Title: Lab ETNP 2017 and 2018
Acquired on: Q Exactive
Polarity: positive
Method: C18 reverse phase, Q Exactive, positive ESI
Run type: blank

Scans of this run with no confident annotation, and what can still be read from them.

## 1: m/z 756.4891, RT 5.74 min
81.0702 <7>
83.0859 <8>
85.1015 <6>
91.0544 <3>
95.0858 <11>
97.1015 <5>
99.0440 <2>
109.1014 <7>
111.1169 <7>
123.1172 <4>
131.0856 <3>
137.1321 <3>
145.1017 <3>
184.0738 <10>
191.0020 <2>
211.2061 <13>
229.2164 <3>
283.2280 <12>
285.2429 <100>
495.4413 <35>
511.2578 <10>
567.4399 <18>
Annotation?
Likely the lipid SQDG 28:0 (C37H70O12S, [M+NH4]+).
Fragment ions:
81.0702 C6H9+
83.0859 C6H11+
85.1015 C6H13+
95.0858 C7H11+
97.1015 C7H13+
109.1014 C8H13+
111.1169 C8H15+
123.1172 C9H15+
211.2061 C14H27O+
283.2280 C17H31O3+
285.2429 C17H33O3+
495.4413 C31H59O4+
511.2578 C23H43O10S+

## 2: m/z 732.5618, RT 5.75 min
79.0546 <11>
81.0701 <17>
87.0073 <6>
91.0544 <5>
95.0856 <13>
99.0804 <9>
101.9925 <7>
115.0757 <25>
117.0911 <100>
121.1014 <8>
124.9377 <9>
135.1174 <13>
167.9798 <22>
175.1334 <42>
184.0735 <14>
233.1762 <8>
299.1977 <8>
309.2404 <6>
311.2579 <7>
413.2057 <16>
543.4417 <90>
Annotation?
Small ions: 135.1174 C10H15+, 121.1014 C9H13+, 115.0757 C6H11O2+, 95.0856 C7H11+, 91.0544 C7H7+, 87.0073 C3H3O3+, 81.0701 C6H9+, 79.0546 C6H7+. Formula: undetermined. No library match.

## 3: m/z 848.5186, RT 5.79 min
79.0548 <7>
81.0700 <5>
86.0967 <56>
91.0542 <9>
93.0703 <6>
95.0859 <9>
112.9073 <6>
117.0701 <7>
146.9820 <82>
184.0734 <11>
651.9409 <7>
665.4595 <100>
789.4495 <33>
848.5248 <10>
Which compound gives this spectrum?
Likely formula C48H76NO8P ([M+Na]+, ion C48H76NNaO8P+). Class: Glycerophospholipids.
Fragment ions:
79.0548 C6H7+
81.0700 C6H9+
86.0967 C5H12N+
91.0542 C7H7+
93.0703 C7H9+
95.0859 C7H11+
117.0701 C9H9+
146.9820 C2H5NaO4P+
665.4595 C45H61O4+
789.4495 C45H67NaO8P+
848.5248 C48H76NNaO8P+ (precursor)

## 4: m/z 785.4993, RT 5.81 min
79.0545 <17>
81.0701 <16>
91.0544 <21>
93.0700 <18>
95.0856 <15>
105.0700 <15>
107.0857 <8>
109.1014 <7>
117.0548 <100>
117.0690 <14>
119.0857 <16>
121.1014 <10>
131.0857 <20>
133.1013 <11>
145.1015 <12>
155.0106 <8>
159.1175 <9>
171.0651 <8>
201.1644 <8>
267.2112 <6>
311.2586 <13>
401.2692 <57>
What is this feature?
Small ions: 159.1175 C12H15+, 145.1015 C11H13+, 133.1013 C10H13+, 131.0857 C10H11+, 121.1014 C9H13+, 119.0857 C9H11+, 117.0548 C5H9O3+, 109.1014 C8H13+, 107.0857 C8H11+, 105.0700 C8H9+, 95.0856 C7H11+, 93.0700 C7H9+, 91.0544 C7H7+, 81.0701 C6H9+, 79.0545 C6H7+. Formula: undetermined. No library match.

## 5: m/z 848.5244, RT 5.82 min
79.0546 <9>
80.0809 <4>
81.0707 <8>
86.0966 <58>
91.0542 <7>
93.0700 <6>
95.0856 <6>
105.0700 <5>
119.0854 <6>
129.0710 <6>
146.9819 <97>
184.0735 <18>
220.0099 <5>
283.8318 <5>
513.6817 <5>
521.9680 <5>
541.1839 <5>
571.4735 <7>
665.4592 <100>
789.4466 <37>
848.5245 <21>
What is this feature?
Likely formula C48H76NO8P ([M+Na]+, ion C48H76NNaO8P+). Class: Glycerophospholipids.
Fragment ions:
79.0546 C6H7+
81.0707 C6H9+
86.0966 C5H12N+
91.0542 C7H7+
93.0700 C7H9+
95.0856 C7H11+
105.0700 C8H9+
119.0854 C9H11+
129.0710 C10H9+
146.9819 C2H5NaO4P+
665.4592 C45H61O4+
789.4466 C45H67NaO8P+
848.5245 C48H76NNaO8P+ (precursor)

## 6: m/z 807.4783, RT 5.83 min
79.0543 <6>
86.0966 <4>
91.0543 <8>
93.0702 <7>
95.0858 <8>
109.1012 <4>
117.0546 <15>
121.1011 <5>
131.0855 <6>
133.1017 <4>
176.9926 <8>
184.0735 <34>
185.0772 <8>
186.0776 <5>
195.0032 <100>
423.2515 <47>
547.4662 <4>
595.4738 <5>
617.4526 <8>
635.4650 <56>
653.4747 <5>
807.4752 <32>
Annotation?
Small ions: 131.0855 C10H11+, 117.0546 C5H9O3+, 95.0858 C7H11+, 93.0702 C7H9+, 91.0543 C7H7+, 79.0543 C6H7+. Formula: undetermined. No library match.

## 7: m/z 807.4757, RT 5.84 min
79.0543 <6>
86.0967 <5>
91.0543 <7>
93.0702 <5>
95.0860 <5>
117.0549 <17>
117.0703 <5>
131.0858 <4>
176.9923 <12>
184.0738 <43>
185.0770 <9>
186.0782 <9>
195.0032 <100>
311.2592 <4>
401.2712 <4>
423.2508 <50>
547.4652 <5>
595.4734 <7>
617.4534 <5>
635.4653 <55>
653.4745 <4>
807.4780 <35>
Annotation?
Small ions: 117.0703 C9H9+, 117.0549 C5H9O3+, 95.0860 C7H11+, 93.0702 C7H9+, 91.0543 C7H7+, 79.0543 C6H7+. Formula: undetermined. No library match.

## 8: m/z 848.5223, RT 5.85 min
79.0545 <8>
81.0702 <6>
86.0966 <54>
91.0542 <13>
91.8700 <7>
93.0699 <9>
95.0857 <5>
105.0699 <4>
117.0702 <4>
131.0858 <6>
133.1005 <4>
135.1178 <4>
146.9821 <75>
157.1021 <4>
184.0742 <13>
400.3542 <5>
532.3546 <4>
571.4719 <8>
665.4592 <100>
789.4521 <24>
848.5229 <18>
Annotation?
Likely formula C48H76NO8P ([M+Na]+, ion C48H76NNaO8P+). Class: Glycerophospholipids.
Fragment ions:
79.0545 C6H7+
81.0702 C6H9+
86.0966 C5H12N+
91.0542 C7H7+
93.0699 C7H9+
95.0857 C7H11+
105.0699 C8H9+
117.0702 C9H9+
131.0858 C10H11+
133.1005 C10H13+
135.1178 C10H15+
146.9821 C2H5NaO4P+
157.1021 C12H13+
400.3542 C25H47NNaO+
665.4592 C45H61O4+
789.4521 C45H67NaO8P+
848.5229 C48H76NNaO8P+ (precursor)

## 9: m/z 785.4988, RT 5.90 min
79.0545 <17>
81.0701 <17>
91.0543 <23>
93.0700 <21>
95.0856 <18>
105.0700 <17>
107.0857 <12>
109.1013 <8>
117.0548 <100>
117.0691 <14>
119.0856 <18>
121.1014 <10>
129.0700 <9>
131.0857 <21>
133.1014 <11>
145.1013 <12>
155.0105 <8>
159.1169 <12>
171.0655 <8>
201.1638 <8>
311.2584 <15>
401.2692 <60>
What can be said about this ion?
Small ions: 159.1169 C12H15+, 145.1013 C11H13+, 133.1014 C10H13+, 131.0857 C10H11+, 129.0700 C10H9+, 121.1014 C9H13+, 119.0856 C9H11+, 117.0548 C5H9O3+, 109.1013 C8H13+, 107.0857 C8H11+, 105.0700 C8H9+, 95.0856 C7H11+, 93.0700 C7H9+, 91.0543 C7H7+, 81.0701 C6H9+, 79.0545 C6H7+. Formula: undetermined. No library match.

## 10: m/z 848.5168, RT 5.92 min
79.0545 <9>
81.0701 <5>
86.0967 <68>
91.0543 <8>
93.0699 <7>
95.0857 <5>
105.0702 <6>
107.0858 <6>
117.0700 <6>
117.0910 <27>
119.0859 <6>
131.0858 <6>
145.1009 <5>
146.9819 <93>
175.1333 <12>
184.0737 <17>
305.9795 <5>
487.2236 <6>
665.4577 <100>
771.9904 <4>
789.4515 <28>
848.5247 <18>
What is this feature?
Likely formula C48H76NO8P ([M+Na]+, ion C48H76NNaO8P+). Class: Glycerophospholipids.
Fragment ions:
79.0545 C6H7+
81.0701 C6H9+
86.0967 C5H12N+
91.0543 C7H7+
93.0699 C7H9+
95.0857 C7H11+
105.0702 C8H9+
107.0858 C8H11+
117.0700 C9H9+
117.0910 C6H13O2+
119.0859 C9H11+
131.0858 C10H11+
145.1009 C11H13+
146.9819 C2H5NaO4P+
175.1333 C9H19O3+
789.4515 C45H67NaO8P+
848.5247 C48H76NNaO8P+ (precursor)

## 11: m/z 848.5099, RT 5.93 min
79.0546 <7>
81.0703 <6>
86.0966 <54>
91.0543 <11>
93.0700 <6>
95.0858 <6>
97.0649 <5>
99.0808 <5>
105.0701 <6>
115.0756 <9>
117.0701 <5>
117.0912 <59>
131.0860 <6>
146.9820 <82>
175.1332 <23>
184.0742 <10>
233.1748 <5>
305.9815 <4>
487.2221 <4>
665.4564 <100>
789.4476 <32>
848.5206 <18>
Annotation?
Small ions: 131.0860 C10H11+, 117.0701 C9H9+, 115.0756 C6H11O2+, 105.0701 C8H9+, 95.0858 C7H11+, 93.0700 C7H9+, 91.0543 C7H7+, 86.0966 C5H12N+, 81.0703 C6H9+, 79.0546 C6H7+. Formula: undetermined. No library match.

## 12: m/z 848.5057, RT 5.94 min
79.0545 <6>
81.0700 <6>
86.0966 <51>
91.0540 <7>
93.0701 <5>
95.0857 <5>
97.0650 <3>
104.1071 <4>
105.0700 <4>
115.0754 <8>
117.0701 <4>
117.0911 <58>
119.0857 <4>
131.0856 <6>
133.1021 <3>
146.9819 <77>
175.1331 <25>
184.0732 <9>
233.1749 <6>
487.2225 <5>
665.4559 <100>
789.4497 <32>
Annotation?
Small ions: 131.0856 C10H11+, 95.0857 C7H11+, 91.0540 C7H7+, 86.0966 C5H12N+, 81.0700 C6H9+, 79.0545 C6H7+. Formula: undetermined. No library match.

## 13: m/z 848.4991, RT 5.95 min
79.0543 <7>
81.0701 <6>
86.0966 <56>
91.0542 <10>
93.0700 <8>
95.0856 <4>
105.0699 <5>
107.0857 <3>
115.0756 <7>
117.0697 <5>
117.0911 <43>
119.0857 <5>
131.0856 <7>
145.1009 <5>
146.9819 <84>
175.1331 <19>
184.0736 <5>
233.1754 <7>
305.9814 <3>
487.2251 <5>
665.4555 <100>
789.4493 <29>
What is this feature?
Small ions: 145.1009 C11H13+, 131.0856 C10H11+, 117.0697 C9H9+, 115.0756 C6H11O2+, 105.0699 C8H9+, 93.0700 C7H9+, 91.0542 C7H7+, 86.0966 C5H12N+, 81.0701 C6H9+, 79.0543 C6H7+. Formula: undetermined. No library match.

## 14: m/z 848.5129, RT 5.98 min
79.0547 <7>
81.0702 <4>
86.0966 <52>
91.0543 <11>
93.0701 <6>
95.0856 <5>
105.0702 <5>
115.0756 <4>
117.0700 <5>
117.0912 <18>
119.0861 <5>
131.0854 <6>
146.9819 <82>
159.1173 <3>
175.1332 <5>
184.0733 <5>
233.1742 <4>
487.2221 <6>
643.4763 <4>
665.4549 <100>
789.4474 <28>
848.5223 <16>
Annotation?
Small ions: 131.0854 C10H11+, 117.0912 C6H13O2+, 117.0700 C9H9+, 93.0701 C7H9+, 91.0543 C7H7+, 86.0966 C5H12N+, 79.0547 C6H7+. Formula: undetermined. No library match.

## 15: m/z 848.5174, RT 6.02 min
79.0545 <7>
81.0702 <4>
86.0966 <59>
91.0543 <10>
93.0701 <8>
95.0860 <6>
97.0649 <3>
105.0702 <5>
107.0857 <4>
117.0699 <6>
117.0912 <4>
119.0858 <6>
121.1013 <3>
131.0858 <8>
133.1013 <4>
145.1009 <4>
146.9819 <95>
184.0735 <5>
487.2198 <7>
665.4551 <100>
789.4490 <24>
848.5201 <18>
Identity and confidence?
Likely formula C48H76NO8P ([M+Na]+, ion C48H76NNaO8P+). Class: Glycerophospholipids.
Fragment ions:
79.0545 C6H7+
81.0702 C6H9+
86.0966 C5H12N+
91.0543 C7H7+
93.0701 C7H9+
95.0860 C7H11+
105.0702 C8H9+
117.0699 C9H9+
119.0858 C9H11+
131.0858 C10H11+
146.9819 C2H5NaO4P+
789.4490 C45H67NaO8P+
848.5201 C48H76NNaO8P+ (precursor)

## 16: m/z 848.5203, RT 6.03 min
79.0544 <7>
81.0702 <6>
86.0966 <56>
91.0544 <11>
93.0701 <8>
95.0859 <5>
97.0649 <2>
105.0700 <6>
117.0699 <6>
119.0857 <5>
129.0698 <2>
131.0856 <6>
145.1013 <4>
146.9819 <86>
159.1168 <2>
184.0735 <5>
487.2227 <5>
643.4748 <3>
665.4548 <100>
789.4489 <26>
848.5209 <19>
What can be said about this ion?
Likely formula C48H76NO8P ([M+Na]+, ion C48H76NNaO8P+). Class: Glycerophospholipids.
Fragment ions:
79.0544 C6H7+
81.0702 C6H9+
86.0966 C5H12N+
91.0544 C7H7+
93.0701 C7H9+
95.0859 C7H11+
105.0700 C8H9+
117.0699 C9H9+
119.0857 C9H11+
131.0856 C10H11+
145.1013 C11H13+
146.9819 C2H5NaO4P+
789.4489 C45H67NaO8P+
848.5209 C48H76NNaO8P+ (precursor)

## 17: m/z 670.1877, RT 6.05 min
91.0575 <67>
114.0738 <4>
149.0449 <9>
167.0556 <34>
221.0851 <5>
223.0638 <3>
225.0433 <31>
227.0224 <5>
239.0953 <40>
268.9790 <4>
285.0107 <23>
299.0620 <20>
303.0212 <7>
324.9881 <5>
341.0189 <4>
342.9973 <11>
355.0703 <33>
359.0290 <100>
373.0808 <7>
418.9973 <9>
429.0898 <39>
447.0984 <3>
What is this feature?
Reads as siloxane background ion.

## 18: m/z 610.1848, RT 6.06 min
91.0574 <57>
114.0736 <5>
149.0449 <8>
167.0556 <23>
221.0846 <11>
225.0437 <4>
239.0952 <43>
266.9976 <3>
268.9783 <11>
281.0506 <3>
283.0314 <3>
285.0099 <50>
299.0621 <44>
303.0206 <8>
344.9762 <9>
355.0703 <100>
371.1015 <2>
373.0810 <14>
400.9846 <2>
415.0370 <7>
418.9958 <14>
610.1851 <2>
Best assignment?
Reads as siloxane background ion.

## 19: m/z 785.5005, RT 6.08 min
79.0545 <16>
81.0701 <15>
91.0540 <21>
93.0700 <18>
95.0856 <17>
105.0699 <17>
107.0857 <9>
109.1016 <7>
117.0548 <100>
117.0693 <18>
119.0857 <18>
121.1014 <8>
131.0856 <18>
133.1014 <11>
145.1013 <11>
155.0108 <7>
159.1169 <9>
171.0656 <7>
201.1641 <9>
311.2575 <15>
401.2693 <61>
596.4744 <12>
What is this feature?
Ion formula probably C40H74NaO13+. This ion alone may not settle the call.
Fragment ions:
79.0545 C6H7+
81.0701 C6H9+
91.0540 C7H7+
93.0700 C7H9+
95.0856 C7H11+
105.0699 C8H9+
107.0857 C8H11+
109.1016 C8H13+
117.0548 C5H9O3+
117.0693 C9H9+
119.0857 C9H11+
121.1014 C9H13+
131.0856 C10H11+
133.1014 C10H13+
145.1013 C11H13+
159.1169 C12H15+
171.0656 C8H11O4+
201.1641 C15H21+
401.2693 C25H37O4+

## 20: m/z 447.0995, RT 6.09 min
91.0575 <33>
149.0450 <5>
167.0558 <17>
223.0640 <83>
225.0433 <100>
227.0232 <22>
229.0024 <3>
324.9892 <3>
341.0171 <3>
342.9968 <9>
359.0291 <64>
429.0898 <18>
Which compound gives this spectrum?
Reads as siloxane background ion.

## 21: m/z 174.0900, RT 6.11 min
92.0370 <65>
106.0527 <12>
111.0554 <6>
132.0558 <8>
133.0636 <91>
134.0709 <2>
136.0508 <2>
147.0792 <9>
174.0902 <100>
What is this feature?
Precursor loses HCN to 147.0792. Formula: undetermined. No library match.

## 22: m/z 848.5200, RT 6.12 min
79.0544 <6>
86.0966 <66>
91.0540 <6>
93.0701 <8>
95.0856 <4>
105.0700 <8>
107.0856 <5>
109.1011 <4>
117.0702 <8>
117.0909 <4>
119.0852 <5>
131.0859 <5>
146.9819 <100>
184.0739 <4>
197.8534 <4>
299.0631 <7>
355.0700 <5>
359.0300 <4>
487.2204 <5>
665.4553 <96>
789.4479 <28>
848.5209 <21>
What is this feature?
Likely formula C48H76NO8P ([M+Na]+, ion C48H76NNaO8P+). Class: Glycerophospholipids.
Fragment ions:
79.0544 C6H7+
86.0966 C5H12N+
91.0540 C7H7+
93.0701 C7H9+
95.0856 C7H11+
105.0700 C8H9+
107.0856 C8H11+
117.0702 C9H9+
119.0852 C9H11+
131.0859 C10H11+
146.9819 C2H5NaO4P+
355.0700 C17H17NaO5P+
359.0300 C15H13NaO7P+
789.4479 C45H67NaO8P+
848.5209 C48H76NNaO8P+ (precursor)
